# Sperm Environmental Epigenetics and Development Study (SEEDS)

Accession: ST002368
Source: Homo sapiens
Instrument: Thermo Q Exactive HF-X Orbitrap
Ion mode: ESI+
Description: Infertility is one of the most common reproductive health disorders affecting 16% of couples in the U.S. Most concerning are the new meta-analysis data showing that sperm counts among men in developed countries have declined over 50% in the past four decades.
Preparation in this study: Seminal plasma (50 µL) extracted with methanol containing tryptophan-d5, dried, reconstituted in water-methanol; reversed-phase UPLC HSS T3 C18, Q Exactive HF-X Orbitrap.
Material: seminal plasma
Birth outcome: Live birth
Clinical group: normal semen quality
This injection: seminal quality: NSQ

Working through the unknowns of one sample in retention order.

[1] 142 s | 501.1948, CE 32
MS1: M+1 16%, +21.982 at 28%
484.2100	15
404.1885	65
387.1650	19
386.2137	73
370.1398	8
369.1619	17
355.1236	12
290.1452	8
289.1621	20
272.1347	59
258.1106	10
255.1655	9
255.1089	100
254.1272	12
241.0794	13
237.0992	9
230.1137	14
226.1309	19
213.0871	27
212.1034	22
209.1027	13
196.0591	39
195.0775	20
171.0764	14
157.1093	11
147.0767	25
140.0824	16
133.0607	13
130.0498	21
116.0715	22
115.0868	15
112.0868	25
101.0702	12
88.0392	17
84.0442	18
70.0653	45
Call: Fragments with one fitting formula: 171.0764 C7H11N2O3+, 147.0767 C5H11N2O3+, 130.0498 C5H8NO3+, 115.0868 C5H11N2O+, 112.0868 C5H10N3+, 88.0392 C3H6NO2+, 84.0442 C4H6NO+, 70.0653 C4H8N+. Possible markers: 84.0442 (glutamate or glutamine fragment), 70.0653 (proline immonium). No formula scored well. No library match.

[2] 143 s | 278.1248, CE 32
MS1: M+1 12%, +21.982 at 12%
278.1244	7	precursor
163.0615	100	C7H7N4O+
Call: Likely Queuine, Nc1nc2[nH]cc(CNC3C=CC(O)C3O)c2c(=O)[nH]1 (C12H15N5O3, [M+H]+). Class: Pyrrolopyrimidines.
Possible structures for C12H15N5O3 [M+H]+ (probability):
Queuine, Nc1nc2[nH]cc(CNC3C=CC(O)C3O)c2c(=O)[nH]1 (0.80)
something else (0.20)

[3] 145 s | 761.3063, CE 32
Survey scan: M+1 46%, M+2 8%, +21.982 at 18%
761.3137	9	precursor
518.2179	8
502.1888	57
485.1656	13
484.1767	19
467.1572	10
415.1593	14
398.1301	7
370.1352	9
347.1559	32
329.1465	14
301.1140	15
283.1031	12
266.0789	7	C12H8N7O+
260.1243	100	C10H18N3O5+
259.1032	21
254.1136	7	C11H16N3O4+
244.0927	44	C9H14N3O5+
242.0683	8	C11H8N5O2+
238.0831	7
227.0659	16	C9H11N2O5+
226.0836	8	C10H8N7+
224.0633	8
202.0825	16	C7H12N3O4+
185.0911	30	C6H11N5O2+•
172.0703	9
169.0614	8	C7H9N2O3+
163.0717	11	C5H11N2O4+
157.0976	22	C7H13N2O2+
157.0613	11	C6H9N2O3+
145.0607	7	C5H9N2O3+
133.0609	46	C4H9N2O3+
129.0658	8	C5H9N2O2+
88.0395	16	C3H6NO2+
84.0442	10	C4H6NO+
70.0652	68	C4H8N+
Call: C28H45N10O15+; most likely C28H44N10O15 as [M+H]+. No structure assigned. Class: Polypeptides.
Possible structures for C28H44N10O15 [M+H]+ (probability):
NC(=O)CCC(NC(=O)C(N)CC(=O)O)C(=O)NCC(=O)NC(CC(N)=O)C(=O)NC(CO)C(=O)N1CCCC1C(=O)NC(CO)C(=O)NCC(=O)O (in silico) (0.11)
something else (0.89)

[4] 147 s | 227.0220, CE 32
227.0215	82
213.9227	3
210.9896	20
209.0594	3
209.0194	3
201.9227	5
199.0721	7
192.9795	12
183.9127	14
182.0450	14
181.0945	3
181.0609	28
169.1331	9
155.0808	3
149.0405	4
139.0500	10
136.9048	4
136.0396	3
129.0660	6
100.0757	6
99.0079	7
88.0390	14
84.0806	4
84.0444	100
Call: Likely metal adduct ion. The spectrum may be mixed.

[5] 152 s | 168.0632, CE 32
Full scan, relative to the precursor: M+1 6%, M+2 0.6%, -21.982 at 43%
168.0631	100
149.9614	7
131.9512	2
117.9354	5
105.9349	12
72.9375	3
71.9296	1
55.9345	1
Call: Likely inorganic or metal-containing ion. This scan alone may not settle the call.

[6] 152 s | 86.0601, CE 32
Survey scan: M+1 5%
86.0600	100	precursor
69.0699	2
69.0336	5	C4H5O+
68.0496	1	C4H6N+
Call: [M+H]+ of C4H7NO; a weak lead is 2-Pyrrolidinone, OC1=NCCC1 or something close to it.
Possible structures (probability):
2-Pyrrolidinone, OC1=NCCC1 as [M+H]+ (0.32)
gamma-Aminobutyric acid, NCCCC(=O)O as [M+H-H2O]+ (0.05)
something else (0.63)

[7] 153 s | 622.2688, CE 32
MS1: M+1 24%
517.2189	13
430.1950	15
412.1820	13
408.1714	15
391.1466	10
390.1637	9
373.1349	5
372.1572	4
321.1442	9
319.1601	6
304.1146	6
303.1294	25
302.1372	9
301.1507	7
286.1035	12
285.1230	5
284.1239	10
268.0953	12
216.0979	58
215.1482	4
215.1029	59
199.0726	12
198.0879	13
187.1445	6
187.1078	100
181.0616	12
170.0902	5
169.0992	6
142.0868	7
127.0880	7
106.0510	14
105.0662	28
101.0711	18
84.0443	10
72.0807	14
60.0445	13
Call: Fragments with one fitting formula: 142.0868 C7H12NO2+, 105.0662 C3H9N2O2+, 101.0711 C4H9N2O+, 84.0443 C4H6NO+, 72.0807 C4H10N+, 60.0445 C2H6NO+. No formula scored well. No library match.

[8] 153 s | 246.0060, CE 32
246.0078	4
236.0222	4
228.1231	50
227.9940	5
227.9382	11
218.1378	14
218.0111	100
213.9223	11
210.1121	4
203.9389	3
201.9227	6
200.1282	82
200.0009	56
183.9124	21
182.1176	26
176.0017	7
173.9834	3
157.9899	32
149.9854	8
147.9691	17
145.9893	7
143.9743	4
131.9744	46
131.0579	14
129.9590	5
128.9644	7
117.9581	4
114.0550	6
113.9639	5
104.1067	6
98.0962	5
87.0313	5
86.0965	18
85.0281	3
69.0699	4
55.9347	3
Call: Losses from the precursor: CO to 218.0111, CH2O2 to 200.0009. No formula scored well. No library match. The spectrum may be mixed.

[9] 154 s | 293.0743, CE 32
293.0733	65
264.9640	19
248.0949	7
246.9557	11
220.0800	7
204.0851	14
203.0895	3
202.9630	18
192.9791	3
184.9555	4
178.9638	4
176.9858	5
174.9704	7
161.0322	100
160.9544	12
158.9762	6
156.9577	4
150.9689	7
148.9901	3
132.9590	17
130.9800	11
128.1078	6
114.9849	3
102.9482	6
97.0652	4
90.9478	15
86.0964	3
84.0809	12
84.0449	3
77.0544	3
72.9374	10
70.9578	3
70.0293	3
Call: The ion is C11H14N2NaO6+. This ion alone may not settle the call. The spectrum may be mixed.

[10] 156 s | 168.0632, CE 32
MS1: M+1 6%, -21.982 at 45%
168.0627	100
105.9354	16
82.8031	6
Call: Likely inorganic or metal-containing ion. This scan alone may not settle the call.

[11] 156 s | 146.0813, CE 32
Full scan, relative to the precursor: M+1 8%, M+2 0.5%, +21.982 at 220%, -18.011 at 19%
86.0601	100	C4H8NO+
80.9608	8
72.9467	8
72.9292	9
70.9983	9
60.9925	7	CHO3+
58.9878	8
Call: [M+H]+ of C6H11NO3; best candidate, uncertain: 4-acetamidobutanoate, CC(=O)NCCCC(=O)O.
Possible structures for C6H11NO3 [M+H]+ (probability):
4-acetamidobutanoate, CC(=O)NCCCC(=O)O (0.61)
something else (0.39)

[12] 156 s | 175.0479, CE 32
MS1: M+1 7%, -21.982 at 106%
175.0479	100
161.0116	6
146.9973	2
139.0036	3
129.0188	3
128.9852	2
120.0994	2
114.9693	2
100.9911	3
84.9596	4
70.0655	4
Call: The ion is C7H8N2NaO2+. This ion alone may not settle the call.

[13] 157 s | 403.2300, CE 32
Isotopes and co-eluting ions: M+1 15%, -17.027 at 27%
403.2299	100	precursor
386.2032	2	C16H28N5O6+
368.1926	1
344.1809	1
304.1631	2
287.1354	10	C11H19N4O5+
274.1873	33	C11H24N5O3+
270.1087	1
257.1603	3	C11H21N4O3+
256.1771	9	C11H22N5O2+
245.1123	3
244.1279	1
239.1502	20	C11H19N4O2+
222.1227	1
215.1400	1
214.1558	1
197.1288	2	C10H17N2O2+
194.1286	1
185.1023	3
175.1190	9	C6H15N4O2+
169.1341	1
158.0928	3	C6H12N3O2+
148.0612	1
142.0977	4	C6H12N3O+
138.0660	1
117.1026	1	C5H13N2O+
116.0706	1
115.0867	5	C5H11N2O+
113.0707	2	C5H9N2O+
112.0869	4	C5H10N3+
97.0759	1
95.0603	1
72.0808	17	C4H10N+
70.0653	7	C4H8N+
60.0558	1
55.0545	1
Call: [M+H]+ of C16H30N6O6; a weak lead is Val-Arg-Glu, CC(C)C(N)C(=O)NC(CCCN=C(N)N)C(=O)NC(CCC(=O)O)C(=O)O or something close to it. Class: Polypeptides.
Possible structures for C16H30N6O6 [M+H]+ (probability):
Val-Arg-Glu, CC(C)C(N)C(=O)NC(CCCN=C(N)N)C(=O)NC(CCC(=O)O)C(=O)O (0.22)
something else (0.78)

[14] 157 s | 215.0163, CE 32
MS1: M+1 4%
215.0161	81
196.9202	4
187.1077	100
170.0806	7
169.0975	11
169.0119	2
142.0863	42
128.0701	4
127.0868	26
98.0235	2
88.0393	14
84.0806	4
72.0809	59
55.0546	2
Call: Likely inorganic or metal-containing ion. This scan alone may not settle the call.

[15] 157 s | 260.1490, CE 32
260.1469	26	precursor
245.1165	5
242.1117	20
239.1523	16
218.2285	5
207.1104	9
198.1062	7
188.1126	9
187.1079	100
184.1083	6
175.1270	6
175.1042	18
170.0821	12	C8H12NO3+
169.0981	12
157.1094	11
152.0709	36
148.0606	21	C5H10NO4+
142.0860	23	C7H12NO2+
140.0828	6
130.0500	15	C5H8NO3+
127.0867	43
115.0870	6
112.0870	22
110.0239	7	C5H4NO2+
102.0549	19	C4H8NO2+
99.0920	11
98.0234	7	C4H4NO2+
88.0393	56	C3H6NO2+
85.0284	18	C4H5O2+
84.0444	20	C4H6NO+
82.0650	6	C5H8N+
72.0809	50	C4H10N+
70.0652	48	C4H8N+
70.0289	12	C3H4NO+
60.0560	6
55.0548	9	C4H7+
Call: The ion is C12H22NO5+. Class: Fatty Acyls. This scan alone may not settle the call. The spectrum may be mixed.

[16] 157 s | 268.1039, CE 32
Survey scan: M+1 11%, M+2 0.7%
268.1039	10	precursor
136.0618	100	C5H6N5+
Call: The ion is C10H14N5O4+. This scan alone may not settle the call.
Possible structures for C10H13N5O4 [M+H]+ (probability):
2-(hydroxymethyl)-5-(2-imino-1H-purin-9-yl)oxolane-3,4-diol, N=c1nc2c(c[nH]1)ncn2C1OC(CO)C(O)C1O (0.11)
Adenosine, Nc1ncnc2c1ncn2C1OC(CO)C(O)C1O (0.05)
2-(6-aminopurin-9-yl)-5-methoxyoxolane-3,4-diol, COC1OC(n2cnc3c(N)ncnc32)C(O)C1O (0.04)
something else (0.80)
